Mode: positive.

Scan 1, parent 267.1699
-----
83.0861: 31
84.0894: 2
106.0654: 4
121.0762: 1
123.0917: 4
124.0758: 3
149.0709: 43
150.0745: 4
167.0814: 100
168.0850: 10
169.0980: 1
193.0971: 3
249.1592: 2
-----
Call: Tentative composition C14H23N2O3+. Estimated probability 0.86. Observed at 2.0 min.
Fragment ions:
- 83.0861 = C6H11+
- 106.0654 = C7H8N+
- 149.0709 = C8H9N2O+
- 167.0814 = C8H11N2O2+

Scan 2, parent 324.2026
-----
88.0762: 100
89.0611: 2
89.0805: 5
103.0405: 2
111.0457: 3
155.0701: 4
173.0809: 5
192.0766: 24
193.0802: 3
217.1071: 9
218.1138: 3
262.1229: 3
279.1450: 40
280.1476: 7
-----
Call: The ion is C14H30NO7+. This scan alone may not settle the call. Estimated probability 0.93. Observed at 2.0 min.
Fragment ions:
- 279.1450 = C12H23O7+ (C2H7N lost)

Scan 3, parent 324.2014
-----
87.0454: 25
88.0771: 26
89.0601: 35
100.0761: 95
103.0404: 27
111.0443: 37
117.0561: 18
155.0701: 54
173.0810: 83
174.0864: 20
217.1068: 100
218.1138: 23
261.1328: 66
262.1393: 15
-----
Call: The ion is C14H30NO7+. Estimated probability 0.95. Observed at 2.1 min.
Fragment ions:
- 87.0454 = C4H7O2+
- 89.0601 = C4H9O2+
- 103.0404 = C4H7O3+
- 111.0443 = C6H7O2+
- 117.0561 = C5H9O3+
- 261.1328 = C12H21O6+ (C2H9NO lost)

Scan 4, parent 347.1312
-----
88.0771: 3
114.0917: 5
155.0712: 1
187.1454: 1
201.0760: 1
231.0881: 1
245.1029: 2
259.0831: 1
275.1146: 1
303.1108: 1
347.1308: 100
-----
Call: Tentative composition C14H20N4NaO5+. Another ion of the same compound would help confirm this. Estimated probability 0.81. Observed at 2.0 min.
Fragment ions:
- 88.0771 = C4H10NO+
- 114.0917 = C6H12NO+
- 347.1308 = precursor

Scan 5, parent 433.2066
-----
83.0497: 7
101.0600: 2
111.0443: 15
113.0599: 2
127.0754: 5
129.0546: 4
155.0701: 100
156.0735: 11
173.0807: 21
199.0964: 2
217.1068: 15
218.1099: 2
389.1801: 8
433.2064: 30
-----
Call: [M+H]+ of C20H32O10; best candidate, uncertain: 1,4,7,14,17,20-hexaoxacyclohexacosane-8,13,21,26-tetrone, O=C1CCCCC(=O)OCCOCCOC(=O)CCCCC(=O)OCCOCCO1. Class: Carboxylic acids and derivatives. Estimated probability 0.67. Observed at 2.1 min.
Fragment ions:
- 83.0497 = C5H7O+
- 111.0443 = C6H7O2+
- 127.0754 = C7H11O2+
- 129.0546 = C6H9O3+
- 217.1068 = C10H17O5+
- 389.1801 = C18H29O9+ (C2H4O lost)
- 433.2064 = precursor
Ranked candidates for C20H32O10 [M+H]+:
- 1,4,7,14,17,20-hexaoxacyclohexacosane-8,13,21,26-tetrone, O=C1CCCCC(=O)OCCOCCOC(=O)CCCCC(=O)OCCOCCO1 67%
- something else 33%

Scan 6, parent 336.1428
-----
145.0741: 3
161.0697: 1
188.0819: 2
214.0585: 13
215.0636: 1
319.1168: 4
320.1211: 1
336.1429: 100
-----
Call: Ion C16H19N5NaO2+, likely [M+Na]+ of C16H19N5O2; structure open. Estimated probability 0.82. Observed at 2.1 min.
Fragment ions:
- 214.0585 = C9H9N3NaO2+
- 319.1168 = C16H16N4NaO2+ (NH3 lost)
- 336.1429 = precursor

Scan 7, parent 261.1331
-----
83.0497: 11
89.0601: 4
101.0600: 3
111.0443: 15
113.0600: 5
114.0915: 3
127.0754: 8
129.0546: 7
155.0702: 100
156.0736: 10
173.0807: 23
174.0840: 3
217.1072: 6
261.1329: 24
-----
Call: Probably not a sample metabolite as such: magnesium adduct ion, MgC12H19N3O2+. Estimated probability 0.65. Observed at 2.1 min.

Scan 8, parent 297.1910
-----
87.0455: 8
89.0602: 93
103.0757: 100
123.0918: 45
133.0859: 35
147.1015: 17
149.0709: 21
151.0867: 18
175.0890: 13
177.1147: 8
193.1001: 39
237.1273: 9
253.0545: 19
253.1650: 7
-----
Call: Tentatively hexaethylene glycol monomethyl ether, COCCOCCOCCOCCOCCOCCO or a related isomer (C13H28O7, [M+H]+). Estimated probability 0.50. Observed at 2.0 min.
Fragment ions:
- 87.0455 = C4H7O2+
- 89.0602 = C4H9O2+
- 103.0757 = C5H11O2+
- 147.1015 = C7H15O3+
- 177.1147 = C8H17O4+
- 253.1650 = C11H25O6+ (C2H4O lost)
Ranked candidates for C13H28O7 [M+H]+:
- hexaethylene glycol monomethyl ether, COCCOCCOCCOCCOCCOCCO 39%
- something else 61%

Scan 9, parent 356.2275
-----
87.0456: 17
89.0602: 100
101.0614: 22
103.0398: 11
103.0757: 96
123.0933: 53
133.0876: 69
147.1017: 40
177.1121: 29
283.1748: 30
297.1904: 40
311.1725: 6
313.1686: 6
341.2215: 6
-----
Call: Small ions: 123.0933 C7H11N2+, 89.0602 C4H9O2+, 87.0456 C4H7O2+. Ranked ion formulas (unconfirmed): C15H34NO8+ (77% of fragment height). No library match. Observed at 2.0 min.

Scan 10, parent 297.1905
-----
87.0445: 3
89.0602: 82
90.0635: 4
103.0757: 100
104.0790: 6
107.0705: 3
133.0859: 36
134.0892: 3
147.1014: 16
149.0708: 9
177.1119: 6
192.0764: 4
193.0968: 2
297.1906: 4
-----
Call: Tentatively hexaethylene glycol monomethyl ether, COCCOCCOCCOCCOCCOCCO or a related isomer (C13H28O7, [M+H]+). Class: Organooxygen compounds. Estimated probability 0.52. Observed at 2.1 min.
Fragment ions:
- 89.0602 = C4H9O2+
- 103.0757 = C5H11O2+
- 147.1014 = C7H15O3+
- 177.1119 = C8H17O4+
- 297.1906 = precursor
Ranked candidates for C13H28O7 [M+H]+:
- hexaethylene glycol monomethyl ether, COCCOCCOCCOCCOCCOCCO 45%
- something else 55%

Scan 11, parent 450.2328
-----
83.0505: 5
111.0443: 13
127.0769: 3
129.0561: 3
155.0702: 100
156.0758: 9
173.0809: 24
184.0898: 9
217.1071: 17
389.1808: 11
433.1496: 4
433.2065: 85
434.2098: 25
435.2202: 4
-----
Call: [M+NH4]+ of C20H32O10, probably 1,4,7,14,17,20-hexaoxacyclohexacosane-8,13,21,26-tetrone, O=C1CCCCC(=O)OCCOCCOC(=O)CCCCC(=O)OCCOCCO1. Estimated probability 0.74. Observed at 2.0 min.
Fragment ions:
- 83.0505 = C5H7O+
- 111.0443 = C6H7O2+
- 217.1071 = C10H17O5+
- 389.1808 = C18H29O9+ (C2H7NO lost)
- 433.2065 = C20H33O10+ (NH3 lost)
Ranked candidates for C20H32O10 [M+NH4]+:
- 1,4,7,14,17,20-hexaoxacyclohexacosane-8,13,21,26-tetrone, O=C1CCCCC(=O)OCCOCCOC(=O)CCCCC(=O)OCCOCCO1 74%
- something else 26%

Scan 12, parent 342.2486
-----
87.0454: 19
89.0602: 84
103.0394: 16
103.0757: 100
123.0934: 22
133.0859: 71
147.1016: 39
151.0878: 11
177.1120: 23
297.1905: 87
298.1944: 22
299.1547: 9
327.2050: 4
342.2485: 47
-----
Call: Ion C15H36NO7+, likely [M+NH4]+ of C15H32O7; structure open. This scan alone may not settle the call. Estimated probability 0.73. Observed at 2.0 min.
Fragment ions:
- 87.0454 = C4H7O2+
- 89.0602 = C4H9O2+
- 103.0394 = C4H7O3+
- 103.0757 = C5H11O2+
- 147.1016 = C7H15O3+
- 177.1120 = C8H17O4+
- 297.1905 = C13H29O7+ (C2H7N lost)
- 342.2485 = precursor
Ranked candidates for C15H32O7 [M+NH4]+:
- CC(C)OCCOCCOCCOCCOCCOCCO 10%
- CCCOCCOCCOCCOCCOCCOCCO 3%
- something else 87%

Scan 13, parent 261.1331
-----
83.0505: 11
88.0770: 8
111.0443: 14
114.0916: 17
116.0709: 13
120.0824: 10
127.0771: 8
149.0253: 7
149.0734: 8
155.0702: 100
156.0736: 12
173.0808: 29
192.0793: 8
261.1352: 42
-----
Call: Probably not a sample metabolite as such: magnesium adduct ion, MgC12H19N3O2+. Estimated probability 0.65. Observed at 2.0 min.

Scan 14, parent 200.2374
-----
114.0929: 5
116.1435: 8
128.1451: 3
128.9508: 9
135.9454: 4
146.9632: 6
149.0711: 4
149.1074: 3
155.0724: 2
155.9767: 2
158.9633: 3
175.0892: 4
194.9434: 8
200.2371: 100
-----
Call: Tentative composition C13H30N+. Observed at 2.1 min.

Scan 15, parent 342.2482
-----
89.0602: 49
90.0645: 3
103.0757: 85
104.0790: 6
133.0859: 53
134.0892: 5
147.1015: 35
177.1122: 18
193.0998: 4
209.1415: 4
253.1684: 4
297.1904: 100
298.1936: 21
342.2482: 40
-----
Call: Ion C15H36NO7+, likely [M+NH4]+ of C15H32O7; structure open. This scan alone may not settle the call. Estimated probability 0.74. Observed at 2.1 min.
Fragment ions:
- 89.0602 = C4H9O2+
- 103.0757 = C5H11O2+
- 147.1015 = C7H15O3+
- 177.1122 = C8H17O4+
- 297.1904 = C13H29O7+ (C2H7N lost)
- 342.2482 = precursor

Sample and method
Source: Homo sapiens
Instrument: Q Exactive
Preparation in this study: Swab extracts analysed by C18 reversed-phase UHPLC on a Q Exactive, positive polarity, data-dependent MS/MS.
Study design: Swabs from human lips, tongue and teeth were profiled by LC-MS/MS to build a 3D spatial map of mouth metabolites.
Method: C18 RP-UHPLC, Q Exactive, positive mode
Material: mouth swab
Data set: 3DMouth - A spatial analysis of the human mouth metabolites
Keywords: Human, Swab, Mouth, Teeth
MassIVE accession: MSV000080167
